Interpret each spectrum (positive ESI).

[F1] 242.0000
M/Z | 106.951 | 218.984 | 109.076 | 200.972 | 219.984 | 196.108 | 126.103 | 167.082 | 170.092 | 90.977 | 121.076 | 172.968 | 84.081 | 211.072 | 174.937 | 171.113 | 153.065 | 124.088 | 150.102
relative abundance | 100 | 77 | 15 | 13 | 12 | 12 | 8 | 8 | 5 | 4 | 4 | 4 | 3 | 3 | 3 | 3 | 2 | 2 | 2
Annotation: Reads as inorganic or metal-containing ion. This scan alone may not settle the call. (p = 0.76). Elutes at 15 s.

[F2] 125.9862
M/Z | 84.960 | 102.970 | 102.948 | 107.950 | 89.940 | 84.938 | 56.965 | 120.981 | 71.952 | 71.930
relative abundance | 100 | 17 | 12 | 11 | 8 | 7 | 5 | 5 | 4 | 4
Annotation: Reads as inorganic or metal-containing ion. (p = 0.80). Elutes at 5 s.

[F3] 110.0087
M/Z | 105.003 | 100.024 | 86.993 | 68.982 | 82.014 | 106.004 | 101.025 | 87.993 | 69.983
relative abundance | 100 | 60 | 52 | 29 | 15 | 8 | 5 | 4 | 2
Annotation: Likely magnesium adduct ion: MgC3H4NO2+. (p = 0.96). Elutes at 13 s.

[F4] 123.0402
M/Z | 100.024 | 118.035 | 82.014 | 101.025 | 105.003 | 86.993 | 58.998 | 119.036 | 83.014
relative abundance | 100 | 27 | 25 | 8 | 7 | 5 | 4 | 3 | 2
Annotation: Likely magnesium adduct ion: MgC4H7N2O+. (p = 0.89). Elutes at 13 s.

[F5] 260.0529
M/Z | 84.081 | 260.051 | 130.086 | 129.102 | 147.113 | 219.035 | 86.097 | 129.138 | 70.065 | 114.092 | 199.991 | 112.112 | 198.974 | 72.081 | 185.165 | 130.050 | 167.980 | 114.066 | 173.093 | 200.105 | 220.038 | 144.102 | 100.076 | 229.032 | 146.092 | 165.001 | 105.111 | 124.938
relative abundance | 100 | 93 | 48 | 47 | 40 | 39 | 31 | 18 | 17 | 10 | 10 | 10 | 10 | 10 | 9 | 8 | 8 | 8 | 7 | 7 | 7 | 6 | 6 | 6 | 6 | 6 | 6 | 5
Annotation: Fragments with one fitting formula: 130.050 C5H8NO3+, 114.066 C4H8N3O+, 100.076 C5H10NO+, 72.081 C4H10N+, 70.065 C4H8N+. Commonly read as 70.065 (proline immonium), though other structures fit. Elutes at 17 s.

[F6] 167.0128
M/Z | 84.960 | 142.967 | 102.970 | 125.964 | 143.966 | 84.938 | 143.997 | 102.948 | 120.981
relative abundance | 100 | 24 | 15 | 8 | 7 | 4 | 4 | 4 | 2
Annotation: Reads as inorganic or metal-containing ion. (p = 0.80). Elutes at 11 s.

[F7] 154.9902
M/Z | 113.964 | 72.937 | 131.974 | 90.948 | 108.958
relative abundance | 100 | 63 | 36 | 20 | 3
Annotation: Reads as inorganic or metal-containing ion. (p = 0.80). Elutes at 6 s.

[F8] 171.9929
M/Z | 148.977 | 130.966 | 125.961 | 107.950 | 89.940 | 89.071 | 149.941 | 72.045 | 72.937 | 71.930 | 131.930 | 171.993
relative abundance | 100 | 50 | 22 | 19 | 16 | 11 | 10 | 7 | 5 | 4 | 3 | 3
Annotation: Reads as inorganic or metal-containing ion. (p = 0.80). Elutes at 4 s.

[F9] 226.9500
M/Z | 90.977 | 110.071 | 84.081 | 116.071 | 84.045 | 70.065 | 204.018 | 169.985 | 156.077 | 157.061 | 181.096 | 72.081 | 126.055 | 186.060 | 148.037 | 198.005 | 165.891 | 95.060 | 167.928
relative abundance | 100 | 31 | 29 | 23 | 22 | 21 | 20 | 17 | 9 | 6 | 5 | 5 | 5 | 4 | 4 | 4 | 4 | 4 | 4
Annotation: No confident match or formula. Elutes at 16 s.

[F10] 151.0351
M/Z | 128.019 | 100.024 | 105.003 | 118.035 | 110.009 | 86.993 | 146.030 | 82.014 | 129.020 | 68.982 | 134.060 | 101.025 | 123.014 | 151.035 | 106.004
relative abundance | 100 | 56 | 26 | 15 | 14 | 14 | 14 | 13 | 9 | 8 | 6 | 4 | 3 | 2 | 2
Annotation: Likely magnesium adduct ion: MgC5H7N2O2+. (p = 0.79). Elutes at 14 s.

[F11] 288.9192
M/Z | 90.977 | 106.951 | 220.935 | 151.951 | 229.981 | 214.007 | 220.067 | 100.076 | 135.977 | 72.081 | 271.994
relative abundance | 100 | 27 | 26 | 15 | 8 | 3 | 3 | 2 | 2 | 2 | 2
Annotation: Reads as inorganic or metal-containing ion. (p = 0.80). Elutes at 14 s.

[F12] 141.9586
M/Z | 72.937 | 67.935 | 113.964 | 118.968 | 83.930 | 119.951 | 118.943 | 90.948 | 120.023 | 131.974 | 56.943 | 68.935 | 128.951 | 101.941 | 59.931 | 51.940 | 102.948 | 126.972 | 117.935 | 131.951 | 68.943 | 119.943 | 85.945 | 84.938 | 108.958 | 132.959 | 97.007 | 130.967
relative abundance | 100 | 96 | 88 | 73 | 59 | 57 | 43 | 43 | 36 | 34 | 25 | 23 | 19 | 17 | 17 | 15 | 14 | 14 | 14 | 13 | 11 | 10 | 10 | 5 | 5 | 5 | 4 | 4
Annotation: Reads as inorganic or metal-containing ion. (p = 0.80). Elutes at 3 s.

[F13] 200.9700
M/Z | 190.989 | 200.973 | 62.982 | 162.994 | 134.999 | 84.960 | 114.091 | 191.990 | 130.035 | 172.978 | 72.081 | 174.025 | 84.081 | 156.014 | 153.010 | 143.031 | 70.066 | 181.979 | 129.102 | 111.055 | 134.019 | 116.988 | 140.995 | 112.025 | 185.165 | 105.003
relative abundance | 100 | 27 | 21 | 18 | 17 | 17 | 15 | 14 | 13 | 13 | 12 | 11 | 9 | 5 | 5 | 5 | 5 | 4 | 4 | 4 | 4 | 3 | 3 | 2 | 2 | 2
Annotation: Not annotated. Elutes at 14 s.

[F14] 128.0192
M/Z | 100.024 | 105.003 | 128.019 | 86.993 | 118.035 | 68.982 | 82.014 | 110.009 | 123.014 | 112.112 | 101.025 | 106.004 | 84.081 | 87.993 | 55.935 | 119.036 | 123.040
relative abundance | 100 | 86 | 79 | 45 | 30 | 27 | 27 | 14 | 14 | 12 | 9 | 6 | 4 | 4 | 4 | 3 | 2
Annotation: Likely magnesium adduct ion: MgC3H6NO3+. (p = 0.73). Elutes at 13 s.

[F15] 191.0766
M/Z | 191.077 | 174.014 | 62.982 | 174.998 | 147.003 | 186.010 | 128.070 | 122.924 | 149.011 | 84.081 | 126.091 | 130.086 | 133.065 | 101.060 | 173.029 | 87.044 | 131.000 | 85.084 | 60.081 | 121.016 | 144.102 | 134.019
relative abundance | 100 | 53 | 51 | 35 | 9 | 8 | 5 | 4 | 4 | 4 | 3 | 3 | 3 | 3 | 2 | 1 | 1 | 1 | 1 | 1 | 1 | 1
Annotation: Fragments with one fitting formula: 128.070 C6H10NO2+. Elutes at 15 s.

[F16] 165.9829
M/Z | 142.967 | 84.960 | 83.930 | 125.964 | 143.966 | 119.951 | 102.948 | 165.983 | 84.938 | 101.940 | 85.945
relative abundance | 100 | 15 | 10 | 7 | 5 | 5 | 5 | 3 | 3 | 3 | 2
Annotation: Reads as inorganic or metal-containing ion. (p = 0.80). Elutes at 3 s.

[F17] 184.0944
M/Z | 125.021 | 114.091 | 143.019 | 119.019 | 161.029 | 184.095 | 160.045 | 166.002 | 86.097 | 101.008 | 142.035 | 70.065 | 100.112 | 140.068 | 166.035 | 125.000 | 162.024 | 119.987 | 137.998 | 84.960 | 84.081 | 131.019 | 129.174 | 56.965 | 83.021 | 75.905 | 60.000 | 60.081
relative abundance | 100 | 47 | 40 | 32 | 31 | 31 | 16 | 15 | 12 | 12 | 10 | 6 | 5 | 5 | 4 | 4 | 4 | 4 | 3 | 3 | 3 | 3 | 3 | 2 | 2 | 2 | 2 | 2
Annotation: Tentatively Carnitine, C[N+](C)(C)CC(O)CC(=O)O (C7H15NO3, [M+Na]+). (p = 0.65). Elutes at 18 s.
Assigned peaks: 70.065 C4H8N+; 86.097 C5H12N+ (loss of C2H3NaO3); 100.112 C6H14N+ (loss of CHNaO3); 114.091 C6H12NO+ (loss of CH3NaO2); 125.021 C4H6NaO3+ (loss of C3H9N); 140.068 C5H11NNaO2+ (loss of C2H4O); 184.095 C7H15NNaO3+ (precursor)
Ranked candidates for C7H16NO3 [M+Na]+: Carnitine, C[N+](C)(C)CC(O)CC(=O)O (0.65); something else (0.35)

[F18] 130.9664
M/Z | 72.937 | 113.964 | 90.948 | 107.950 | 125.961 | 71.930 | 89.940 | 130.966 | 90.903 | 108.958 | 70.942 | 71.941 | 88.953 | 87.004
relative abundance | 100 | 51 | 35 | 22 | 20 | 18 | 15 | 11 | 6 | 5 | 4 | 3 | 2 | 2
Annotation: Reads as inorganic or metal-containing ion. (p = 0.80). Elutes at 3 s.

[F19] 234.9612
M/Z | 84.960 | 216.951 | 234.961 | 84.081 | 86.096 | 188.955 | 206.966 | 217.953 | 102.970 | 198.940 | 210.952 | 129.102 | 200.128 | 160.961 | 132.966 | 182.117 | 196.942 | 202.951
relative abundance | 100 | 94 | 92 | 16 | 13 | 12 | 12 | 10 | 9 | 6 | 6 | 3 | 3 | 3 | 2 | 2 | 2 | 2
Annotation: Reads as inorganic or metal-containing ion. (p = 0.80). Elutes at 13 s.

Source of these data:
Organism or sample type: Rattus norvegicus
Instrument: Q Exactive
Study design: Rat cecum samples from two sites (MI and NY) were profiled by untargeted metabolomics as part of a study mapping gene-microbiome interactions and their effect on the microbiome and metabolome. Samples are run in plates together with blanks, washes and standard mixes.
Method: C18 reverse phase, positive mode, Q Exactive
Extract: 50% MeOH
Material: cecum
Setting: site NY
Data set: CMI - SEED - Cecum Metabolomics
Accession: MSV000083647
